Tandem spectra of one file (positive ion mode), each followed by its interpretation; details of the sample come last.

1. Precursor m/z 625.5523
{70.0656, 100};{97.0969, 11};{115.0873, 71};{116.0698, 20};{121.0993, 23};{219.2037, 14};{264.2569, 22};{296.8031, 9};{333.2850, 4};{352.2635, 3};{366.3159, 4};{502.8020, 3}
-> Ion C37H73N2O5+, likely [M+H]+ of C37H72N2O5; structure open. Likely class: Carboxylic acids and derivatives. Observed at 1713 s.
Possible structures for C37H72N2O5 [M+H]+ (probability): Ornithine-containing lipid, CC(C)CCCCCCCCCCCC(=O)OC(CCCCCCCCCCCC(C)C)CC(=O)NC(CCCN)C(=O)O (0.13); 5-amino-2-(9-decanoyloxydocosanoylamino)pentanoic acid, CCCCCCCCCCCCCC(CCCCCCCC(=O)NC(CCCN)C(=O)O)OC(=O)CCCCCCCCC (0.03); CCCCCCCCCCCCCCCC(=O)OC(CCCCCCCC)CCCCCCC(=O)NC(CCCN)C(=O)O (0.03); none of these (0.81)

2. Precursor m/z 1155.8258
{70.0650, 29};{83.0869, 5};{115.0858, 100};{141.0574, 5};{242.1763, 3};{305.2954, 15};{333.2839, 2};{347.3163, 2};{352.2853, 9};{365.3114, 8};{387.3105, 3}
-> Small ions: 115.0858 C5H11N2O+, 70.0650 C4H8N+. Possible markers: 70.0650 (proline immonium). Observed at 1718 s.

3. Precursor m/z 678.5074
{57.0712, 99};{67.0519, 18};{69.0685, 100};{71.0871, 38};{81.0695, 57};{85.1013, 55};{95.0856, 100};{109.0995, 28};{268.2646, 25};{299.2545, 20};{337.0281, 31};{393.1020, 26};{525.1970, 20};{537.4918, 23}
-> Ion C36H73NO8P+, likely [M+H]+ of C36H72NO8P; structure open. Likely class: Glycerophospholipids. Observed at 1719 s.

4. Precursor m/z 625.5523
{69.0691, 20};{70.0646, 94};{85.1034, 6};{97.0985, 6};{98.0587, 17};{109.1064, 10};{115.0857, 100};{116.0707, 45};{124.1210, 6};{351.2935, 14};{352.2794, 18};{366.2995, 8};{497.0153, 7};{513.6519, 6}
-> Ion C37H73N2O5+, likely [M+H]+ of C37H72N2O5; structure open. Observed at 1722 s.
Possible structures for C37H72N2O5 [M+H]+ (probability): Ornithine-containing lipid, CC(C)CCCCCCCCCCCC(=O)OC(CCCCCCCCCCCC(C)C)CC(=O)NC(CCCN)C(=O)O (0.13); 5-amino-2-(9-decanoyloxydocosanoylamino)pentanoic acid, CCCCCCCCCCCCCC(CCCCCCCC(=O)NC(CCCN)C(=O)O)OC(=O)CCCCCCCCC (0.03); CCCCCCCCCCCCCCCC(=O)OC(CCCCCCCC)CCCCCCC(=O)NC(CCCN)C(=O)O (0.03); none of these (0.81)

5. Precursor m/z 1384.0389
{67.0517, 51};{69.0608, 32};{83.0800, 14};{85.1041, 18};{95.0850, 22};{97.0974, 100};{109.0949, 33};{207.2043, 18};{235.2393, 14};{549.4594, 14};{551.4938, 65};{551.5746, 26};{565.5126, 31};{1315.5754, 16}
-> Composition C74H149N2O16P2+; not identified further. This ion alone may not settle the call. Much of the strong signal is not assigned to this ion. Observed at 1724 s.

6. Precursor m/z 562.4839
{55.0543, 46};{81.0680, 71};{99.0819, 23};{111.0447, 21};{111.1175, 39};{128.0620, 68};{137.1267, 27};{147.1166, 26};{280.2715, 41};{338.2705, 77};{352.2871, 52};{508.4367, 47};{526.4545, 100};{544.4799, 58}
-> Ion formula probably C35H64NO4+. A better scan would help confirm this. Observed at 1725 s.

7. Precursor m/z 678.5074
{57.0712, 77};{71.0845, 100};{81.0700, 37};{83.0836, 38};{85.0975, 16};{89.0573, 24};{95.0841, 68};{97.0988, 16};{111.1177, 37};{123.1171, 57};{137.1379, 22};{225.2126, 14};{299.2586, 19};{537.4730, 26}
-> Ion C36H73NO8P+, likely [M+H]+ of C36H72NO8P; structure open. Likely class: Glycerophospholipids. A better scan would help confirm this. Observed at 1730 s.

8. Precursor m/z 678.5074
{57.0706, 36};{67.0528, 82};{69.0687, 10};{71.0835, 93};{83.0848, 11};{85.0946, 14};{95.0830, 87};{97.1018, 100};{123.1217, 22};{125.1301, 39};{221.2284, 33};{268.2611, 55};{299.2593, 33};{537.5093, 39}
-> Ion C36H73NO8P+, likely [M+H]+ of C36H72NO8P; structure open. Likely class: Glycerophospholipids. Observed at 1732 s.

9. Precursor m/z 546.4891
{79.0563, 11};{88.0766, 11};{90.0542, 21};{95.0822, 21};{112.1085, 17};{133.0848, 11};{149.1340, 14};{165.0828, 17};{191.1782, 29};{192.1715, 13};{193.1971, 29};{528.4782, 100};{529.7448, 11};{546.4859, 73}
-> Ion formula probably C35H64NO3+. Observed at 1733 s.

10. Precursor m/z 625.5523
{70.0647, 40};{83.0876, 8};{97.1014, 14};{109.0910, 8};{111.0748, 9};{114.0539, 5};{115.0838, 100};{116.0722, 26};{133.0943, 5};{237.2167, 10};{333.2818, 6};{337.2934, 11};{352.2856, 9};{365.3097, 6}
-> Composition C37H73N2O5+; not identified further. A better scan would help confirm this. Observed at 1734 s.

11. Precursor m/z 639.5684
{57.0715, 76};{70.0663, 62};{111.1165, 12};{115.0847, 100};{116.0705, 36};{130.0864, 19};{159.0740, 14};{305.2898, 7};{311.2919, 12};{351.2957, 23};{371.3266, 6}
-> [M+H]+ of C38H74N2O5; a weak lead is 5-amino-2-(7-henicosanoyloxydodecanoylamino)pentanoic acid, CCCCCCCCCCCCCCCCCCCCC(=O)OC(CCCCC)CCCCCC(=O)NC(CCCN)C(=O)O or something close to it. Observed at 1738 s.

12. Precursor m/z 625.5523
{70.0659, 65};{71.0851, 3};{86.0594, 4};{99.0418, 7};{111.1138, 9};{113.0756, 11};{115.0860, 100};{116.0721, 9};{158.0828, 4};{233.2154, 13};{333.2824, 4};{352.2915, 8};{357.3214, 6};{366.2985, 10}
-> Ion C37H73N2O5+, likely [M+H]+ of C37H72N2O5; structure open. Likely class: Carboxylic acids and derivatives. Observed at 1749 s.
Possible structures for C37H72N2O5 [M+H]+ (probability): Ornithine-containing lipid, CC(C)CCCCCCCCCCCC(=O)OC(CCCCCCCCCCCC(C)C)CC(=O)NC(CCCN)C(=O)O (0.13); 5-amino-2-(9-decanoyloxydocosanoylamino)pentanoic acid, CCCCCCCCCCCCCC(CCCCCCCC(=O)NC(CCCN)C(=O)O)OC(=O)CCCCCCCCC (0.03); CCCCCCCCCCCCCCCC(=O)OC(CCCCCCCC)CCCCCCC(=O)NC(CCCN)C(=O)O (0.03); none of these (0.81)

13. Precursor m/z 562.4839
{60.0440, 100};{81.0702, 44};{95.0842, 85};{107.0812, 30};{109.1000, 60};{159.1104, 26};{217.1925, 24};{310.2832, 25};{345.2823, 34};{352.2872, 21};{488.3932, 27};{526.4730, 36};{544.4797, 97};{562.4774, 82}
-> Ion formula probably C35H64NO4+. A better scan would help confirm this. Observed at 1751 s.

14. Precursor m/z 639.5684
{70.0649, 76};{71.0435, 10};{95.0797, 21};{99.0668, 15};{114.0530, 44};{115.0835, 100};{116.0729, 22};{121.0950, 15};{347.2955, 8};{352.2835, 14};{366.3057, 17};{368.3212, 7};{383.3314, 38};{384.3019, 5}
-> Ion formula probably C38H75N2O5+. Observed at 1752 s.

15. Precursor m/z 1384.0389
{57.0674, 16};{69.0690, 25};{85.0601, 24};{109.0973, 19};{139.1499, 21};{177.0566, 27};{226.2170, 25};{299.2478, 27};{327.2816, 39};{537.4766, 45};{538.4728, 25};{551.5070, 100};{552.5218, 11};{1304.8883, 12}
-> Composition C74H149N2O16P2+; not identified further. This ion alone may not settle the call. Much of the strong signal is not assigned to this ion. Observed at 1756 s.

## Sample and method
Species: Streptomyces sp.
Instrument: 6530A Q-TOF LC/MS
Preparation in this study: Bacterial extracts at 300 ng/uL, 2 uL injection, reverse phase C18 LC, positive electrospray ionization on an Agilent 6530A Q-TOF.
Latitude and longitude as deposited: 18.06 N, 89.48 W
Title: Mexican Actinobacterial Isolates
